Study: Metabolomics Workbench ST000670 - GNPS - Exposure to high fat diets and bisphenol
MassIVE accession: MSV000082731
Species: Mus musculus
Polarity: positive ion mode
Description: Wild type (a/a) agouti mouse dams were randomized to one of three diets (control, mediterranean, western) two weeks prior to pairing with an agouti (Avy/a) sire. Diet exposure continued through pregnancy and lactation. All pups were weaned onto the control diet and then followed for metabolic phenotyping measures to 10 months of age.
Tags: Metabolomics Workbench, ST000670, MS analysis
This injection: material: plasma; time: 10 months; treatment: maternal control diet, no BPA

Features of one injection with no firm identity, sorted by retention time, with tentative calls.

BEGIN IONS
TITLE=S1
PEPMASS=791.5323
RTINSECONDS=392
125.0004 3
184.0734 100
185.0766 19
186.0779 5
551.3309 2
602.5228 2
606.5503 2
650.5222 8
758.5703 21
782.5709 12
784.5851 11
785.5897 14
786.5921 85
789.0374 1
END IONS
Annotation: A weak lead: PC 36:8, C44H72NO8P, [M+NH4]+.

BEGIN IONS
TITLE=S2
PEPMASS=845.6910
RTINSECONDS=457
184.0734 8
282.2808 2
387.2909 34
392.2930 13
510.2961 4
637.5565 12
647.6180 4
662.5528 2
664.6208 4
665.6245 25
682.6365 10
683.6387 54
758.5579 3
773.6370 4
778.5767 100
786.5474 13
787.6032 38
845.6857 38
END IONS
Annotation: Precursor loses C6H10O5 to 683.6387, C6H12O6 to 665.6245.

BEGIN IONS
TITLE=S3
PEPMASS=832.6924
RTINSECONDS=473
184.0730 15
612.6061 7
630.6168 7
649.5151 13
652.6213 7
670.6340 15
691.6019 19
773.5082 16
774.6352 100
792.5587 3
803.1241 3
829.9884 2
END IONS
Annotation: Ion formula probably C47H94NO10+. This scan alone may not settle the call.

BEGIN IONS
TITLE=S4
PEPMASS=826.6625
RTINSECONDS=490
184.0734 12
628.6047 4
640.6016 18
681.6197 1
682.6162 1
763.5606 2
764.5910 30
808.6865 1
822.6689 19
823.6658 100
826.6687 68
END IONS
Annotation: Ion formula probably C48H91NO7P+. What was isolated is the M+2 isotope of that ion.

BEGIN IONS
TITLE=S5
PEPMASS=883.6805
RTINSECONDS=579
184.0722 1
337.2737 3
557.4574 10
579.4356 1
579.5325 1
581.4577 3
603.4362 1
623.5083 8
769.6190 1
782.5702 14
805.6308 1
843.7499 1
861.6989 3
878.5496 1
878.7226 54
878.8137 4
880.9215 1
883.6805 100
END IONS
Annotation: Ion formula probably C56H92NaO6+. Another ion of the same compound would help confirm this.

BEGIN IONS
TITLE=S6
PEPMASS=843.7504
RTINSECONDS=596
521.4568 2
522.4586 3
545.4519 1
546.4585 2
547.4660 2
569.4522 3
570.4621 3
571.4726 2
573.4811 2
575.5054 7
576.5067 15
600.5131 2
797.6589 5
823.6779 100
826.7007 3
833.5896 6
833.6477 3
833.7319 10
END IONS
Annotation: Ion formula probably C54H99O6+. This scan alone may not settle the call. Some main peaks are unassigned, so the spectrum may be mixed.

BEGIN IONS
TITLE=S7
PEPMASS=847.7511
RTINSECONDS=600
184.0729 2 C9H12O4+•
546.4479 1
547.4671 3 C30H63N2O6+
548.4729 6
549.4775 14 C34H63NO4+•
550.4825 5
551.4886 2
573.4807 4 C32H65N2O6+
574.4865 7 C36H64NO4+
575.4935 10 C36H65NO4+•
576.4954 11
600.5025 2
601.5085 5 C38H67NO4+•
602.5246 2
603.5267 2 C38H69NO4+•
760.5832 10
830.7202 5 C52H96NO6+
847.7477 100 precursor
END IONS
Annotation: Ion formula probably C52H99N2O6+. Another ion of the same compound would help confirm this.

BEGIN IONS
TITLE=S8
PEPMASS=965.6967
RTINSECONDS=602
88.1133 4
349.2099 1
575.5013 1 C37H67O4+
599.5065 9 C39H67O4+
601.5177 1 C39H69O4+
623.5002 5
651.5239 1 C45H72K+
653.5522 2
654.5515 1 C45H75K+•
655.4896 1 C43H68KO2+
685.4225 1 C42H62KO5+
899.7064 1
903.7278 1
903.7556 3
920.7629 6
920.7969 1
962.7174 1
965.6995 100 precursor
END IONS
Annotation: Ion formula probably C61H98KO6+.

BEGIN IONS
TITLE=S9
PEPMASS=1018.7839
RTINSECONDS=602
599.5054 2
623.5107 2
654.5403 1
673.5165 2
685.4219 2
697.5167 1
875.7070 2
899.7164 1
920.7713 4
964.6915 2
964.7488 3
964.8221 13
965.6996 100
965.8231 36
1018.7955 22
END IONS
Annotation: Ion formula probably C65H105NNaO6+. Another ion of the same compound would help confirm this. Some main peaks are unassigned, so the spectrum may be mixed.

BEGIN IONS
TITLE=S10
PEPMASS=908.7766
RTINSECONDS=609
561.4877 10 C36H65O4+
575.4988 2
587.5032 13 C38H67O4+
599.5009 3 C39H67O4+
600.5051 3
601.5153 10
602.5149 5 C38H68NO4+
603.5303 1
609.4877 3 C40H65O4+
611.5035 5 C40H67O4+
623.5034 4 C41H67O4+
649.5228 2 C43H69O4+
826.6977 4 C52H92NO6+
882.7559 5 C56H100NO6+
890.8293 2
891.7459 6 C58H99O6+
899.7841 38
908.7709 100 precursor
END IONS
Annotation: Composition C58H102NO6+; not identified further. Class: Glycerolipids.

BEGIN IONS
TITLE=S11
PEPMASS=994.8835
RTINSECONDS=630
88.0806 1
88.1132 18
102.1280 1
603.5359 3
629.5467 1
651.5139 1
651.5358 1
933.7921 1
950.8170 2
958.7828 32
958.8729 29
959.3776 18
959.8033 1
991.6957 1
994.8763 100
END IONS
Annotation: Ion formula probably C64H116NO6+. This scan alone may not settle the call.

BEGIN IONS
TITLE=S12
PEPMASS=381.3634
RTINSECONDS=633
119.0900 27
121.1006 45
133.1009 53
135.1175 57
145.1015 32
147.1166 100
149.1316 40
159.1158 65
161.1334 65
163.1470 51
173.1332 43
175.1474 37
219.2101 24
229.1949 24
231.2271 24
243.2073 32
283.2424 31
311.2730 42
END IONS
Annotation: Small ions: 173.1332 C13H17+, 161.1334 C12H17+, 147.1166 C11H15+, 145.1015 C11H13+, 135.1175 C10H15+, 133.1009 C10H13+, 121.1006 C9H13+.

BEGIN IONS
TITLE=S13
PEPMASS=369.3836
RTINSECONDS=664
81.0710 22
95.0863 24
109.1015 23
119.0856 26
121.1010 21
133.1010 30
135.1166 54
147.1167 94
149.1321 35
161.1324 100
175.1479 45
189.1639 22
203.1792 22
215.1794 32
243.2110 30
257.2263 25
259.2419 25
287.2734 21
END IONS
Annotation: Small ions: 161.1324 C12H17+, 149.1321 C11H17+, 147.1167 C11H15+, 135.1166 C10H15+, 133.1010 C10H13+, 121.1010 C9H13+, 119.0856 C9H11+, 109.1015 C8H13+, 95.0863 C7H11+, 81.0710 C6H9+. Tentative formulas, best first: C23H49N2O+ 0.37.

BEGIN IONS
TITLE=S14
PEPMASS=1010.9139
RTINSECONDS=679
577.5206 7 C37H69O4+
601.5155 14
605.5488 5 C39H73O4+
607.5670 3
625.5203 4 C41H69O4+
633.5777 8
635.5970 10 C41H79O4+
661.6124 13 C43H81O4+
673.6136 16 C44H81O4+
675.6265 17 C44H83O4+
687.6281 6 C45H83O4+
689.6488 10
711.6270 3
869.8010 9 C57H105O5+
934.8773 34 C59H116NO6+
972.8860 84
993.8862 6 C65H117O6+
1010.9119 100 precursor
END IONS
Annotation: Ion formula probably C65H120NO6+. Class: Glycerolipids.

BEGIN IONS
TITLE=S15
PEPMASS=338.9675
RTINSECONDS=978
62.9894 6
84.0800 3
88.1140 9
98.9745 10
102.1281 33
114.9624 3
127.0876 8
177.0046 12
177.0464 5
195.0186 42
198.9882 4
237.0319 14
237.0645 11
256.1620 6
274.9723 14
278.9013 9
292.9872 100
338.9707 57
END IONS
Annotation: Small ions: 127.0876 C6H11N2O+, 102.1281 C6H16N+.
